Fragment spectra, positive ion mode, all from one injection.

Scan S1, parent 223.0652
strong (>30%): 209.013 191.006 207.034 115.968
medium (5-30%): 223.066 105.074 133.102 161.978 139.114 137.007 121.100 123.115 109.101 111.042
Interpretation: No confident formula. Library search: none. RT = 596 s

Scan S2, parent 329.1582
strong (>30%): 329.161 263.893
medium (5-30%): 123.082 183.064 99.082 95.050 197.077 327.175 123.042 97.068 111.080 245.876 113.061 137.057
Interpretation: By mass alone: 123.082 C8H11O+, 113.061 C6H9O2+, 95.050 C6H7O+. No confident formula. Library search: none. RT = 585 s

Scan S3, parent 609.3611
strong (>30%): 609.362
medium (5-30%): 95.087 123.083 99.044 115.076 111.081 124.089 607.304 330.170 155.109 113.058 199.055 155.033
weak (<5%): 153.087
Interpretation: By mass alone: 111.081 C7H11O+, 95.087 C7H11+. No confident formula. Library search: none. RT = 589 s

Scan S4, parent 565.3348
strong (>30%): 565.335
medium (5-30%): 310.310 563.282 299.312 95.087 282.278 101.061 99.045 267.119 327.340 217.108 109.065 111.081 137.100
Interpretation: By mass alone: 111.081 C7H11O+, 101.061 C5H9O2+, 99.045 C5H7O2+, 95.087 C7H11+. No confident formula. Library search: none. RT = 585 s

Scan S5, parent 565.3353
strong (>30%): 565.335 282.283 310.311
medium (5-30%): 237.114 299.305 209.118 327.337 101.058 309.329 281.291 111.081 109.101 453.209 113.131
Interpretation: By mass alone: 111.081 C7H11O+, 109.101 C8H13+. No confident formula. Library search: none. RT = 591 s

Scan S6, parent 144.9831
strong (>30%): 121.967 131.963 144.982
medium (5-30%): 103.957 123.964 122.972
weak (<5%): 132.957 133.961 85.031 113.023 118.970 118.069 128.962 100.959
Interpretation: Likely inorganic or metal-containing ion. Confidence 0.80. RT = 600 s

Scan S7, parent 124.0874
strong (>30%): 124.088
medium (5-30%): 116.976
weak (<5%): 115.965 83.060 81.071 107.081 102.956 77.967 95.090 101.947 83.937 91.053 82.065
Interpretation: Ion formula probably C6H10N3+. RT = 600 s

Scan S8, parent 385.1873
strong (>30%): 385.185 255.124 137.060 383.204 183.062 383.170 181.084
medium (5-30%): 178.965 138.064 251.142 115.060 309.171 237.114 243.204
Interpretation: Ion formula probably C19H29O8+. A better scan would help confirm this. RT = 602 s

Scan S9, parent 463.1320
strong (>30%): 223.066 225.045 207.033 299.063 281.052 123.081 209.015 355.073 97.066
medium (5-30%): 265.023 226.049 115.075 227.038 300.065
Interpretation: No confident formula. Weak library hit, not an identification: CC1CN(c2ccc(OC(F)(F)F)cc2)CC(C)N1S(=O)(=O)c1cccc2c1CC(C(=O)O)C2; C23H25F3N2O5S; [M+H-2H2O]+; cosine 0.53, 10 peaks. RT = 594 s

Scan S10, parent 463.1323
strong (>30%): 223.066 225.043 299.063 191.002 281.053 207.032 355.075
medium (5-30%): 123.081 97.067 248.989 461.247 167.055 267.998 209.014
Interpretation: No confident formula. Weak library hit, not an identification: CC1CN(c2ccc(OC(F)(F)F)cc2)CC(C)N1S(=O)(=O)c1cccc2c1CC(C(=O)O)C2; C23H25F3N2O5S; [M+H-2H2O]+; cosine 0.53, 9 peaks. RT = 584 s

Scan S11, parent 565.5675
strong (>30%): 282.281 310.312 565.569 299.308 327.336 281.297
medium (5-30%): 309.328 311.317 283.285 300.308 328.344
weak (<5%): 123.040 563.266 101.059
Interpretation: [M+H]+ of C36H72N2O2; probably N-[2-(hexadecanoylamino)ethyl]octadecanamide, CCCCCCCCCCCCCCCCCC(=O)NCCNC(=O)CCCCCCCCCCCCCCC or a near isomer. Likely class: Fatty Acyls. Confidence 0.73. RT = 597 s.
Assigned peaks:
m/z 281.297 C18H37N2+
m/z 282.281 C18H36NO+
m/z 299.308 C18H39N2O+
m/z 309.328 C20H41N2+
m/z 310.312 C20H40NO+
m/z 327.336 C20H43N2O+
m/z 565.569 C36H73N2O2+ precursor
Ranked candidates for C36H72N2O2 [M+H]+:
N-[2-(hexadecanoylamino)ethyl]octadecanamide, CCCCCCCCCCCCCCCCCC(=O)NCCNC(=O)CCCCCCCCCCCCCCC (0.73)
not listed (0.27)

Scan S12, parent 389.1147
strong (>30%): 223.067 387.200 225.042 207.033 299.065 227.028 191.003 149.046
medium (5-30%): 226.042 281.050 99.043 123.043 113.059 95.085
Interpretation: By mass alone: 95.085 C7H11+. No confident formula. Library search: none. RT = 596 s

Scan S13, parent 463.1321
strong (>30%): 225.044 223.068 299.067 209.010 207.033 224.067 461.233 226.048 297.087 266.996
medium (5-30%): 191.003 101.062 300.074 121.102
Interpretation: Ion formula probably C23H22F3N2O3S+. Confidence 0.63. RT = 595 s.
Assigned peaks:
m/z 191.003 C9H5NO2S+•

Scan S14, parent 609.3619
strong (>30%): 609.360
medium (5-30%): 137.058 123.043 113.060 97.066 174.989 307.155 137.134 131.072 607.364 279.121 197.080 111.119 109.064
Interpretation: Ion formula probably C31H54NaO10+. A better scan would help confirm this. Confidence 0.65. RT = 585 s.
Assigned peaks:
m/z 97.066 C6H9O+
m/z 109.064 C7H9O+
m/z 113.060 C6H9O2+
m/z 137.058 C6H10NaO2+
m/z 137.134 C10H17+
m/z 174.989 C5H3O7+
m/z 197.080 C8H14NaO4+
m/z 279.121 C13H20NaO5+
m/z 307.155 C17H23O5+
m/z 609.360 C31H54NaO10+ precursor

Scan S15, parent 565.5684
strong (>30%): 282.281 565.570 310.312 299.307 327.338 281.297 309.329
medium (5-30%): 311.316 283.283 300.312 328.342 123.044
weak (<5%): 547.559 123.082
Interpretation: [M+H]+ of C36H72N2O2; probably N-[2-(hexadecanoylamino)ethyl]octadecanamide, CCCCCCCCCCCCCCCCCC(=O)NCCNC(=O)CCCCCCCCCCCCCCC or a near isomer. Likely class: Fatty Acyls. Confidence 0.72. RT = 598 s.
Assigned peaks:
m/z 123.044 C7H7O2+
m/z 281.297 C18H37N2+
m/z 282.281 C18H36NO+
m/z 299.307 C18H39N2O+
m/z 309.329 C20H41N2+
m/z 310.312 C20H40NO+
m/z 327.338 C20H43N2O+
m/z 565.570 C36H73N2O2+ precursor
Ranked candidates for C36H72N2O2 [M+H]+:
N-[2-(hexadecanoylamino)ethyl]octadecanamide, CCCCCCCCCCCCCCCCCC(=O)NCCNC(=O)CCCCCCCCCCCCCCC (0.72)
not listed (0.28)

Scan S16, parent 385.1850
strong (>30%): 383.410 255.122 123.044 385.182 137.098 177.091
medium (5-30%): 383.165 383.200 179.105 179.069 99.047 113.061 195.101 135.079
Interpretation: Ion formula probably C19H29O8+. A better scan would help confirm this. Some main peaks are unassigned, so the spectrum may be mixed. RT = 587 s

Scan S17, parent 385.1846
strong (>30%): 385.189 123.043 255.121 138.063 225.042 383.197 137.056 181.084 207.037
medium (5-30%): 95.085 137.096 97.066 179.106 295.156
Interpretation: Ion formula probably C19H29O8+. A better scan would help confirm this. Some main peaks are unassigned, so the spectrum may be mixed. RT = 601 s

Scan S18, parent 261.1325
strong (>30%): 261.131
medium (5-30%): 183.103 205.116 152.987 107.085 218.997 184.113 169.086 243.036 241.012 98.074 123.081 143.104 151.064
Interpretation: By mass alone: 107.085 C8H11+. No confident formula. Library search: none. RT = 593 s

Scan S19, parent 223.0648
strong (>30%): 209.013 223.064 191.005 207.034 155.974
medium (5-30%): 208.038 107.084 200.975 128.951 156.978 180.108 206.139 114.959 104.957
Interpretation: No confident formula. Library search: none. RT = 599 s

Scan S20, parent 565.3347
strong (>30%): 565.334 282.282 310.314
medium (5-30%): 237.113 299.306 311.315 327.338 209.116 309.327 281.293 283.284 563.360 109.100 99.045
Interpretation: By mass alone: 99.045 C5H7O2+. No confident formula. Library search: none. RT = 592 s

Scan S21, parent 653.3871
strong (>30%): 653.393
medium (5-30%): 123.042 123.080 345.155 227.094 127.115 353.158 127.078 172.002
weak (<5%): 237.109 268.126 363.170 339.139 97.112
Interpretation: No confident formula. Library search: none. RT = 583 s

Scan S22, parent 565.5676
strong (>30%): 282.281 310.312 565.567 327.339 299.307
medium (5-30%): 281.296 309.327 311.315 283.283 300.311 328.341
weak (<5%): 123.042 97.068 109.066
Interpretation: [M+H]+ of C36H72N2O2; probably N-[2-(hexadecanoylamino)ethyl]octadecanamide, CCCCCCCCCCCCCCCCCC(=O)NCCNC(=O)CCCCCCCCCCCCCCC or a near isomer. Likely class: Fatty Acyls. Confidence 0.73. RT = 595 s.
Assigned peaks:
m/z 281.296 C18H37N2+
m/z 282.281 C18H36NO+
m/z 299.307 C18H39N2O+
m/z 309.327 C20H41N2+
m/z 310.312 C20H40NO+
m/z 327.339 C20H43N2O+
m/z 565.567 C36H73N2O2+ precursor
Ranked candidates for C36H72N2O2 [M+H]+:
N-[2-(hexadecanoylamino)ethyl]octadecanamide, CCCCCCCCCCCCCCCCCC(=O)NCCNC(=O)CCCCCCCCCCCCCCC (0.73)
not listed (0.27)

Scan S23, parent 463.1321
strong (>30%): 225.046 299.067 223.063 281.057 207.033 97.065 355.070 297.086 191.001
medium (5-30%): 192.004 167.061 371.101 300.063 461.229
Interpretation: The ion is C23H22F3N2O3S+. A better scan would help confirm this. Confidence 0.93. RT = 587 s.
Assigned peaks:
m/z 97.065 C6H9O+

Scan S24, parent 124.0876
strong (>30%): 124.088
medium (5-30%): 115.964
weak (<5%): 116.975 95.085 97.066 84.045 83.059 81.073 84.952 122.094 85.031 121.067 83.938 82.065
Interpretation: Ion formula probably C6H10N3+. A better scan would help confirm this. RT = 600 s

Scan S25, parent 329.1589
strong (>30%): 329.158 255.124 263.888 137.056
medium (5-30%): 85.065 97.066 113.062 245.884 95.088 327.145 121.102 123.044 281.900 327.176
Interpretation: Ion formula probably C14H26NaO7+. This ion alone may not settle the call. RT = 584 s

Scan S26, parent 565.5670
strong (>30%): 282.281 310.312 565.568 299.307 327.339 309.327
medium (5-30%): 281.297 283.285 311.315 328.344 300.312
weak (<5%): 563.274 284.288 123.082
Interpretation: [M+H]+ of C36H72N2O2; probably N-[2-(hexadecanoylamino)ethyl]octadecanamide, CCCCCCCCCCCCCCCCCC(=O)NCCNC(=O)CCCCCCCCCCCCCCC or a near isomer. Confidence 0.73. RT = 596 s.
Assigned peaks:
m/z 281.297 C18H37N2+
m/z 282.281 C18H36NO+
m/z 299.307 C18H39N2O+
m/z 309.327 C20H41N2+
m/z 310.312 C20H40NO+
m/z 327.339 C20H43N2O+
m/z 565.568 C36H73N2O2+ precursor
Ranked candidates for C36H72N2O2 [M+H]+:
N-[2-(hexadecanoylamino)ethyl]octadecanamide, CCCCCCCCCCCCCCCCCC(=O)NCCNC(=O)CCCCCCCCCCCCCCC (0.73)
not listed (0.27)

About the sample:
Source: Eggerthella lenta
Mass spectrometer: maXis
Preparation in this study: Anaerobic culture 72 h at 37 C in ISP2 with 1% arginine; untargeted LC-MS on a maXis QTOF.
Sample metadata: strain: ATCC25559; method: maXis; time: 72 h; setting: anaerobic, 37 C; medium: ISP2 with 1% arginine
Project: UCSF E lenta cultures of 30 isolates
